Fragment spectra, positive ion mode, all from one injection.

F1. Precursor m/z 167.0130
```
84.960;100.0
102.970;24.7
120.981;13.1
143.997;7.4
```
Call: Reads as inorganic or metal-containing ion. Confidence 0.80. Retention time: 4.1 min.

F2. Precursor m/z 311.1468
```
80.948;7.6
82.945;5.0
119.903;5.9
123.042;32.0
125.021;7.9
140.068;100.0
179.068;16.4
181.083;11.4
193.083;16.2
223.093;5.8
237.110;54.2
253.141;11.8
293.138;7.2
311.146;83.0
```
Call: Ion C14H24NaO6+, likely [M+Na]+ of C14H24O6; structure open. Confidence 0.73. Retention time: 4.2 min.
Assigned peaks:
311.146 = C14H24NaO6+ (precursor)
253.141 = C12H22NaO4+ loss of C2H2O2
237.110 = C11H18NaO4+ loss of C3H6O2
193.083 = C9H14NaO3+
181.083 = C8H14NaO3+
179.068 = C8H12NaO3+
125.021 = C4H6NaO3+

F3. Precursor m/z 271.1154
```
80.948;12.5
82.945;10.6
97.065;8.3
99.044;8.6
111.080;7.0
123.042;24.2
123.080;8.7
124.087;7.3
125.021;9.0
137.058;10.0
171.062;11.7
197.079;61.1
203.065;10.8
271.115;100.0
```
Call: Ion formula probably C11H20NaO6+. Another ion of the same compound would help confirm this. Confidence 0.85. Retention time: 4.6 min.
Assigned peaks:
271.115 = C11H20NaO6+ (precursor)
197.079 = C8H14NaO4+ loss of C3H6O2
171.062 = C6H12NaO4+
137.058 = C6H10NaO2+
125.021 = C4H6NaO3+
111.080 = C7H11O+
99.044 = C5H7O2+
97.065 = C6H9O+

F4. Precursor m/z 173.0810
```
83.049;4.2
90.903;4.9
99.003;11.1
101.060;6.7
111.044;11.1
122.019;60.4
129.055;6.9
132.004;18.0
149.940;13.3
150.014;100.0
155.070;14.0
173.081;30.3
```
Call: Ion formula probably C8H13O4+. Possibly formed in the source. Some main peaks are unassigned, so the spectrum may be mixed. Retention time: 4.6 min.

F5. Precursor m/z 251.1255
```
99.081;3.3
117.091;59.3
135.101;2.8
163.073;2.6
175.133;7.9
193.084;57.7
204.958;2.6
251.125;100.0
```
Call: Ion C12H20NaO4+, likely [M+Na]+ of C12H20O4; structure open. Confidence 0.81. Retention time: 4.6 min.
Assigned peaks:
251.125 = C12H20NaO4+ (precursor)
193.084 = C9H14NaO3+ loss of C3H6O
175.133 = C9H19O3+ loss of C3HNaO
163.073 = C8H12NaO2+ loss of C4H8O2
135.101 = C6H15O3+
117.091 = C6H13O2+
99.081 = C6H11O+

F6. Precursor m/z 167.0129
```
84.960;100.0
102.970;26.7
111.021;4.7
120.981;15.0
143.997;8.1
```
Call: Reads as inorganic or metal-containing ion. Confidence 0.80. Retention time: 4.7 min.

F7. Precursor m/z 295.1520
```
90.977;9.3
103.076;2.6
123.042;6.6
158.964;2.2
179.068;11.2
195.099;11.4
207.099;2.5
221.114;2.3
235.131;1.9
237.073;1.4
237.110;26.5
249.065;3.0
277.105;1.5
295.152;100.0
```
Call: Ion formula probably C14H24NaO5+. Confidence 0.58. Retention time: 4.9 min.
Assigned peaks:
295.152 = C14H24NaO5+ (precursor)
237.110 = C11H18NaO4+ loss of C3H6O
237.073 = C10H14NaO5+ loss of C4H10
235.131 = C12H20NaO3+ loss of C2H4O2
221.114 = C11H18NaO3+ loss of C3H6O2
207.099 = C10H16NaO3+ loss of C4H8O2
195.099 = C9H16NaO3+
179.068 = C8H12NaO3+
103.076 = C5H11O2+

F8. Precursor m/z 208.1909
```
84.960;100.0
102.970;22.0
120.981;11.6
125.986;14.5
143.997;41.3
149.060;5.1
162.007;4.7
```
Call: Ion formula probably C10H26NO3+. This spectrum alone may not be enough to confirm it. Some main peaks are unassigned, so the spectrum may be mixed. Retention time: 4.9 min.

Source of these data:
Organism listed for the study: Coral
Mass spectrometer: Q Exactive
Study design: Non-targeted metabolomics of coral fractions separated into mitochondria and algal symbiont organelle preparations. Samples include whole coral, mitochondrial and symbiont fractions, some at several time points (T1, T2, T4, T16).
Study: Coral Organelles
